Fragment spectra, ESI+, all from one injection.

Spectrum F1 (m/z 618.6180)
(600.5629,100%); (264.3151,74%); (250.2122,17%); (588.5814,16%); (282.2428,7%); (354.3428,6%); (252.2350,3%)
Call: Ion formula C41H80NO2+; adduct and structure open. A better scan would help confirm this. Some main peaks are unassigned, so the spectrum may be mixed. tR 1494 s.

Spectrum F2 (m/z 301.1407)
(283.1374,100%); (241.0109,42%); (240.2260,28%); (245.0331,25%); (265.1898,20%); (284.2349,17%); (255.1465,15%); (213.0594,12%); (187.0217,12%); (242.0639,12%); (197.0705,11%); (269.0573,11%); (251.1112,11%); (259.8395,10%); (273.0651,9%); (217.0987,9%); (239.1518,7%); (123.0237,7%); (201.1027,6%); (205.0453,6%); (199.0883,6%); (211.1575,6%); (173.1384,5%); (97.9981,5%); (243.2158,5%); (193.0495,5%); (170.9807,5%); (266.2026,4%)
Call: Ion formula probably C16H22NaO4+. A better scan would help confirm this. Some main peaks are unassigned, so the spectrum may be mixed. tR 1495 s.

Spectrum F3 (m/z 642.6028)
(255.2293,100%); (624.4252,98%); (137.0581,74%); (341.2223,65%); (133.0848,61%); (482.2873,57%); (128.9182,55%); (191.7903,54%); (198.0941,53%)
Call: Ion formula probably C39H80NO5+. A better scan would help confirm this. tR 1497 s.

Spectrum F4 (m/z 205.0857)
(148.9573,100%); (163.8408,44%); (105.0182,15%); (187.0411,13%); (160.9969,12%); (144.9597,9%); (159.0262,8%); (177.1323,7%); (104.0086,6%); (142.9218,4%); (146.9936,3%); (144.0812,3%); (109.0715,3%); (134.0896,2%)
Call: Ion formula probably C12H13O3+. A better scan would help confirm this. Some main peaks are unassigned, so the spectrum may be mixed. tR 1500 s.

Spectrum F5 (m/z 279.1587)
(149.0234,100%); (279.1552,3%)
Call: Tentatively Dibutyl phthalate, CCCCOC(=O)c1ccccc1C(=O)OCCCC or a related isomer (C16H22O4, [M+H]+). Likely class: Benzene and substituted derivatives. Confidence 0.52. tR 1504 s.
Peak formulas, by exact mass: 149.0234 C8H5O3+
Candidates for C16H22O4 [M+H]+, with the chance of each: Dibutyl phthalate, CCCCOC(=O)c1ccccc1C(=O)OCCCC, p=52% | Diisobutyl phthalate, CC(C)COC(=O)c1ccccc1C(=O)OCC(C)C, p=7% | MEHP, CCCCC(CC)COC(=O)c1ccccc1C(=O)O, p=5% | something else, p=36%

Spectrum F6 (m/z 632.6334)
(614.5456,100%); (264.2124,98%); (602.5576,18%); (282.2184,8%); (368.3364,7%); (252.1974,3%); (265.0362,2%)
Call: Ion formula C42H82NO2+; adduct and structure open. A better scan would help confirm this. Some main peaks are unassigned, so the spectrum may be mixed. tR 1507 s.

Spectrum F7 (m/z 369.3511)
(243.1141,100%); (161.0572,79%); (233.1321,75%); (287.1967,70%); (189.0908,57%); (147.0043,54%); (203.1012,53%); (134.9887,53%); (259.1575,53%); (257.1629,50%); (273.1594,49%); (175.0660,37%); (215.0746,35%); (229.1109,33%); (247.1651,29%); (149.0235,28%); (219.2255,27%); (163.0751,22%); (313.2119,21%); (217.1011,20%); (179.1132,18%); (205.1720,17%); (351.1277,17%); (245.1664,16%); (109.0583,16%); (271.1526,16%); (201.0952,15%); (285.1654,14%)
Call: Ion formula C27H45+; adduct and structure open. A better scan would help confirm this. Some main peaks are unassigned, so the spectrum may be mixed. tR 1509 s.

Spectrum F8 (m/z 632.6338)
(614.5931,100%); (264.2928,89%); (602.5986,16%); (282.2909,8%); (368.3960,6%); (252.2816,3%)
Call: Ion formula probably C42H82NO2+. A better scan would help confirm this. Some main peaks are unassigned, so the spectrum may be mixed. tR 1515 s.

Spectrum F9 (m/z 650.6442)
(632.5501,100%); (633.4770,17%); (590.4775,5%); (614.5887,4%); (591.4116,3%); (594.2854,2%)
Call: Ion formula C42H84NO3+; adduct and structure open. A better scan would help confirm this. Some main peaks are unassigned, so the spectrum may be mixed. tR 1516 s.

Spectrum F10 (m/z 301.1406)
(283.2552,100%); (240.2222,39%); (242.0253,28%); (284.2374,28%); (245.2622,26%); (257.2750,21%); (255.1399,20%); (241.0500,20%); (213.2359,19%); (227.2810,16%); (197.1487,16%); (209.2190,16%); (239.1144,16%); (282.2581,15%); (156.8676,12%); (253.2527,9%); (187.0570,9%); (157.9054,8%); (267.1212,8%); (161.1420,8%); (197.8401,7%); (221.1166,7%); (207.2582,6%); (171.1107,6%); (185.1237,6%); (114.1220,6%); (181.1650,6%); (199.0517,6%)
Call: Ion formula probably C16H22NaO4+. A better scan would help confirm this. Some main peaks are unassigned, so the spectrum may be mixed. tR 1517 s.

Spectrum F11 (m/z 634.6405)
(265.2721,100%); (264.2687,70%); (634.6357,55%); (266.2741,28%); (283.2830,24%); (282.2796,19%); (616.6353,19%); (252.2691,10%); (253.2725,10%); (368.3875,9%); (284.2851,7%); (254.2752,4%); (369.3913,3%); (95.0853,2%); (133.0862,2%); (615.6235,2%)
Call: Ion formula probably C42H82NO2+. What was isolated is the M+2 isotope of that ion. tR 1517 s.

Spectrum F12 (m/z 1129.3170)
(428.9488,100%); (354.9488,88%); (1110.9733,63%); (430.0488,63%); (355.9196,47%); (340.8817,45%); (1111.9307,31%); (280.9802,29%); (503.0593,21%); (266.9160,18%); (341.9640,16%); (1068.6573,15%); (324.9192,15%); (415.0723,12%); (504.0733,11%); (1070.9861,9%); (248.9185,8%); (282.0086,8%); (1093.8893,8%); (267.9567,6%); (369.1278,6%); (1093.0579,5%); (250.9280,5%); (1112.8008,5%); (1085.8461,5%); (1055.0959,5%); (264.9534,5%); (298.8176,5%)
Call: Reads as siloxane background ion. A better scan would help confirm this. Confidence 0.93. tR 1522 s.

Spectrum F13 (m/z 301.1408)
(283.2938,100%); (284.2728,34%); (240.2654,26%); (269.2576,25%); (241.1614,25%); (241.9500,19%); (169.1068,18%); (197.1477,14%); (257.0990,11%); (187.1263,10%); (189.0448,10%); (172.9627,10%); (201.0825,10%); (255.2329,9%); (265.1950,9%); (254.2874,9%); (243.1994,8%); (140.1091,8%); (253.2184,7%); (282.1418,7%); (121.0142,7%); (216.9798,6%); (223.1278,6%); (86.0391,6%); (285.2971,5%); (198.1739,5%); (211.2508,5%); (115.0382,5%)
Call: Ion formula probably C16H22NaO4+. A better scan would help confirm this. Some main peaks are unassigned, so the spectrum may be mixed. tR 1526 s.

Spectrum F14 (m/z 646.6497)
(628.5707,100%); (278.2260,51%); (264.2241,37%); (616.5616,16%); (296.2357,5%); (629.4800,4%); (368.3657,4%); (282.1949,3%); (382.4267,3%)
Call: Ion formula C43H84NO2+; adduct and structure open. A better scan would help confirm this. Some main peaks are unassigned, so the spectrum may be mixed. tR 1527 s.

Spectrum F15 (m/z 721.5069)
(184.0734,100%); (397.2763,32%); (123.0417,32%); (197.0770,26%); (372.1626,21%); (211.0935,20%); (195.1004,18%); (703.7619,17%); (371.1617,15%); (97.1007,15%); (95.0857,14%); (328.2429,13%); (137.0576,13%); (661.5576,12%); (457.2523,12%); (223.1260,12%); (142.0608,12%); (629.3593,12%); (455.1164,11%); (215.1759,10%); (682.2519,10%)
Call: Small ions: 142.0608 C5H8N3O2+, 97.1007 C7H13+, 95.0857 C7H11+. tR 1528 s.

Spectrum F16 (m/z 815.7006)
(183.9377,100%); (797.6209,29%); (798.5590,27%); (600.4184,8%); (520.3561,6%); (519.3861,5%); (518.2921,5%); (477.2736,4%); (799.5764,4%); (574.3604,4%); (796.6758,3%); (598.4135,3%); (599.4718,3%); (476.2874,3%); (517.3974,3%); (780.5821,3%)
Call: Ion formula probably C47H96N2O6P+. A better scan would help confirm this. Some main peaks are unassigned, so the spectrum may be mixed. tR 1536 s.

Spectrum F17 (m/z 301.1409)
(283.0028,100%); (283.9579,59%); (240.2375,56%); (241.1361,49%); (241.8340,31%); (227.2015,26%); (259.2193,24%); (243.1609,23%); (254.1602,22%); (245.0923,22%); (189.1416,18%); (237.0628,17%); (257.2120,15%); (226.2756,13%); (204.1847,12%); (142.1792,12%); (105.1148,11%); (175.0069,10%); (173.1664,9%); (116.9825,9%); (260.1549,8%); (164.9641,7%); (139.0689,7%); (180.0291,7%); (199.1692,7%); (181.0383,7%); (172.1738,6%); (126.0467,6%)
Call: Ion formula probably C16H22NaO4+. A better scan would help confirm this. Some main peaks are unassigned, so the spectrum may be mixed. tR 1537 s.

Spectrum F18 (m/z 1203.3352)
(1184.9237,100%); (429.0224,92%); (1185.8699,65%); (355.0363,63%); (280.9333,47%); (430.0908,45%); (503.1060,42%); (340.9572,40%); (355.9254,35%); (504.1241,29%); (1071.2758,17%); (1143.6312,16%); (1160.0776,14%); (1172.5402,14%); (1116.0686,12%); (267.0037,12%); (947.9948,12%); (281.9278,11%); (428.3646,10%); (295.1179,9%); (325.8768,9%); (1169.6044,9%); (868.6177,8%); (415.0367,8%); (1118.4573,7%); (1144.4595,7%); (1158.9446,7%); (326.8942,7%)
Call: Reads as siloxane background ion. A better scan would help confirm this. Confidence 0.93. tR 1543 s.

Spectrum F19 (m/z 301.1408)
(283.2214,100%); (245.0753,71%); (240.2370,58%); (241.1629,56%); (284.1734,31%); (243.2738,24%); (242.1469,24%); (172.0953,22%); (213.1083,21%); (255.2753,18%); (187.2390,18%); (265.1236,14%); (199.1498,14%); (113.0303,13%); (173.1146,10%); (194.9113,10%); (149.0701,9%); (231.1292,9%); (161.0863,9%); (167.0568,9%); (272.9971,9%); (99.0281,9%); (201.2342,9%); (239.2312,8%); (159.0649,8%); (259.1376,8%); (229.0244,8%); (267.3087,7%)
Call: Ion formula probably C16H22NaO4+. Some main peaks are unassigned, so the spectrum may be mixed. tR 1546 s.

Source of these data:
Species: Homo sapiens
MS platform: LTQ Velos ETD
Study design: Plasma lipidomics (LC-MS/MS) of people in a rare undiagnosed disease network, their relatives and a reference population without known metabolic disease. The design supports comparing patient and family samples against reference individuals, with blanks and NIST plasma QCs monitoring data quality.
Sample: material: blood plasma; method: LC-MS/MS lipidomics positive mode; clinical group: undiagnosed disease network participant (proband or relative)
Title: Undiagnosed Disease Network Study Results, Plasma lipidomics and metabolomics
